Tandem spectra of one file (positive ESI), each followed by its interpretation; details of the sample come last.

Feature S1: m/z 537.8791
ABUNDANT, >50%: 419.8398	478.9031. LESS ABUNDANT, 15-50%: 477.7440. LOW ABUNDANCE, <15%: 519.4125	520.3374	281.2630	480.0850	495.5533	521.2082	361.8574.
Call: Reads as inorganic or metal-containing ion. Retention time: 33.2 min.

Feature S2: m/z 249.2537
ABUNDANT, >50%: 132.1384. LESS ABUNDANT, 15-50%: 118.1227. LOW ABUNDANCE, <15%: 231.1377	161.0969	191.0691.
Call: Small ions: 132.1384 C7H18NO+, 118.1227 C6H16NO+. Retention time: 33.2 min.

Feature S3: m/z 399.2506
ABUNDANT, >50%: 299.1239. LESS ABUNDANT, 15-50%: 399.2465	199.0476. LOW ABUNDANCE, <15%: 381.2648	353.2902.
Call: Ion formula C18H40O7P+; adduct and structure open. This scan alone may not settle the call. Retention time: 33.3 min.

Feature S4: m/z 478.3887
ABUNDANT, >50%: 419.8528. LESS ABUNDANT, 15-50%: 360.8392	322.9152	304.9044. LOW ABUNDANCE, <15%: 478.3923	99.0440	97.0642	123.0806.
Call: Best ion formula, uncertain: C29H52NO4+. This scan alone may not settle the call. Much of the strong signal is not assigned to this ion. Retention time: 33.3 min.

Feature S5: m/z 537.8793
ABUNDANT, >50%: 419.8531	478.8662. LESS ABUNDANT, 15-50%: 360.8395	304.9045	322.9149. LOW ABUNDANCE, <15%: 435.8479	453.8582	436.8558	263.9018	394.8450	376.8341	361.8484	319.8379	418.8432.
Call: Reads as inorganic or metal-containing ion. Retention time: 33.4 min.

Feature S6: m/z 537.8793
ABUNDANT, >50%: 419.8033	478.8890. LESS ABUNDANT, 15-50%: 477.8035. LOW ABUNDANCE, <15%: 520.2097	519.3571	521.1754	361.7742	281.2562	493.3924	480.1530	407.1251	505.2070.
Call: Reads as inorganic or metal-containing ion. Retention time: 33.4 min.

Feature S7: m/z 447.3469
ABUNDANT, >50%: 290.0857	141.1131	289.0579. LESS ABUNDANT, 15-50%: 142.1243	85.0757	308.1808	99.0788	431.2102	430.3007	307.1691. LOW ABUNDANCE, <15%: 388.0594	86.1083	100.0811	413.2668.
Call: Best ion formula, uncertain: C28H47O4+. This scan alone may not settle the call. Much of the strong signal is not assigned to this ion. Retention time: 33.5 min.

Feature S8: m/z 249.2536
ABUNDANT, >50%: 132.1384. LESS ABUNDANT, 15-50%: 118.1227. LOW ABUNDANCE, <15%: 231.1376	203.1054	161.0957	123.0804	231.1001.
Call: Small ions: 132.1384 C7H18NO+, 118.1227 C6H16NO+. Retention time: 33.5 min.

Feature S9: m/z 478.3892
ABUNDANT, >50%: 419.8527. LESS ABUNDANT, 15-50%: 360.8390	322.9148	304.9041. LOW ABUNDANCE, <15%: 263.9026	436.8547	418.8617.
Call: Best ion formula, uncertain: C29H52NO4+. This scan alone may not settle the call. Much of the strong signal is not assigned to this ion. Retention time: 33.5 min.

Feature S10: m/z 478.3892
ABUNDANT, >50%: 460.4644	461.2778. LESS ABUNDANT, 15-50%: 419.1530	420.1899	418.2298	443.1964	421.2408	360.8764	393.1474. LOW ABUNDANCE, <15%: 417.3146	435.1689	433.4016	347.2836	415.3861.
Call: Best ion formula, uncertain: C29H52NO4+. This scan alone may not settle the call. Retention time: 33.5 min.

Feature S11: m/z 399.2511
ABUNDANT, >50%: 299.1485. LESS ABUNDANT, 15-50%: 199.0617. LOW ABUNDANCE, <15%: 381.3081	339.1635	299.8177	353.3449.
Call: Ion formula C18H40O7P+; adduct and structure open. This scan alone may not settle the call. Much of the strong signal is not assigned to this ion. Retention time: 33.6 min.

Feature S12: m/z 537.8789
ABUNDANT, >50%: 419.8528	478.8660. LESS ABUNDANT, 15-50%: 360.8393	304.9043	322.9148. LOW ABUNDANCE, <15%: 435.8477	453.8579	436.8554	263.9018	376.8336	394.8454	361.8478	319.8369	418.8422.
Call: Reads as inorganic or metal-containing ion. Retention time: 33.6 min.

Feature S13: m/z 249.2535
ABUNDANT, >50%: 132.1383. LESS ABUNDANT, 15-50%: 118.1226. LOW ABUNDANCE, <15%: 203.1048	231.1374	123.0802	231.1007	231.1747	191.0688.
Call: Small ions: 132.1383 C7H18NO+, 118.1226 C6H16NO+. Retention time: 33.7 min.

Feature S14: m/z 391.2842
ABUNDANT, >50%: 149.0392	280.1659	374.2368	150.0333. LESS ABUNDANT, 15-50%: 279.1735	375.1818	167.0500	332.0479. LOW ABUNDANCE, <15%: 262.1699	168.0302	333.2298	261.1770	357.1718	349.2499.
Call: Best ion formula, uncertain: C24H39O4+. Retention time: 33.7 min.

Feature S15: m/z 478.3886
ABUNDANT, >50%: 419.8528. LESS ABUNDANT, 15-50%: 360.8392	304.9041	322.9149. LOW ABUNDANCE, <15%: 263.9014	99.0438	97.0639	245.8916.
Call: Best ion formula, uncertain: C29H52NO4+. This scan alone may not settle the call. Much of the strong signal is not assigned to this ion. Retention time: 33.7 min.

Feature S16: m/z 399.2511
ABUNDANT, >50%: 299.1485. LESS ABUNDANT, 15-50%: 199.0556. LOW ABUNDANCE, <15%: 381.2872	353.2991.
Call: Ion formula C18H40O7P+; adduct and structure open. This scan alone may not settle the call. Much of the strong signal is not assigned to this ion. Retention time: 33.8 min.

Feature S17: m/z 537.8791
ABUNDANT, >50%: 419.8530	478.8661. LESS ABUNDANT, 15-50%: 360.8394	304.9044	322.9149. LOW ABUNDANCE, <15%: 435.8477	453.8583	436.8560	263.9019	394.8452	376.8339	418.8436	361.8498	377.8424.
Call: Reads as inorganic or metal-containing ion. Retention time: 33.9 min.

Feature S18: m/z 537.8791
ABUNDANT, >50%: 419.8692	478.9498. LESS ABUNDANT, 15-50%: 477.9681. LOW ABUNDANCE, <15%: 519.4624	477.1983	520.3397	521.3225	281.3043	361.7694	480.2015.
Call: Reads as inorganic or metal-containing ion. This scan alone may not settle the call. Retention time: 33.9 min.

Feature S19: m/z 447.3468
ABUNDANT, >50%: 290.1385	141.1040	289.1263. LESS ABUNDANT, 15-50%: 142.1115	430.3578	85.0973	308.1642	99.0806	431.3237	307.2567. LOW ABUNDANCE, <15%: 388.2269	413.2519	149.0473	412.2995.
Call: Best ion formula, uncertain: C28H47O4+. Much of the strong signal is not assigned to this ion. Retention time: 33.9 min.

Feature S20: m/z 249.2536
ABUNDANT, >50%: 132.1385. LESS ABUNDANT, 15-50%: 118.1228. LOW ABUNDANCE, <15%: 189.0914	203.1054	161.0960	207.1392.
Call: Small ions: 132.1385 C7H18NO+, 118.1228 C6H16NO+. Retention time: 33.9 min.

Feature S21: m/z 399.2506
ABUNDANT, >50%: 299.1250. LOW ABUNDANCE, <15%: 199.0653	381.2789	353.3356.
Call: [M+H]+ of C18H39O7P, probably Tri(butoxyethyl)phosphate, CCCCOCCOP(=O)(OCCOCCCC)OCCOCCCC. This scan alone may not settle the call. Retention time: 34.0 min.
Annotated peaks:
- m/z 299.1250 C11H24O7P+
Possible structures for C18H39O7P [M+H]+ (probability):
- Tri(butoxyethyl)phosphate, CCCCOCCOP(=O)(OCCOCCCC)OCCOCCCC 0.85
- none of these 0.15

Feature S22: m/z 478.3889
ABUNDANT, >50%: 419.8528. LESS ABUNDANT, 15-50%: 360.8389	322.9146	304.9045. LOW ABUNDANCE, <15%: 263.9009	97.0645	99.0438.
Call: Best ion formula, uncertain: C29H52NO4+. This scan alone may not settle the call. Much of the strong signal is not assigned to this ion. Retention time: 34.0 min.

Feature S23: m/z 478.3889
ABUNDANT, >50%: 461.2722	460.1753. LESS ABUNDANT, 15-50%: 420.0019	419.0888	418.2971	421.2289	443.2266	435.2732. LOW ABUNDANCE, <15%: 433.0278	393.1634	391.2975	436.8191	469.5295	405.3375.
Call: Best ion formula, uncertain: C29H52NO4+. Retention time: 34.0 min.

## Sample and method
Acquired on: LTQ Velos ETD
Run type: pooled QC
Method: LC-MS/MS lipidomics positive mode
Data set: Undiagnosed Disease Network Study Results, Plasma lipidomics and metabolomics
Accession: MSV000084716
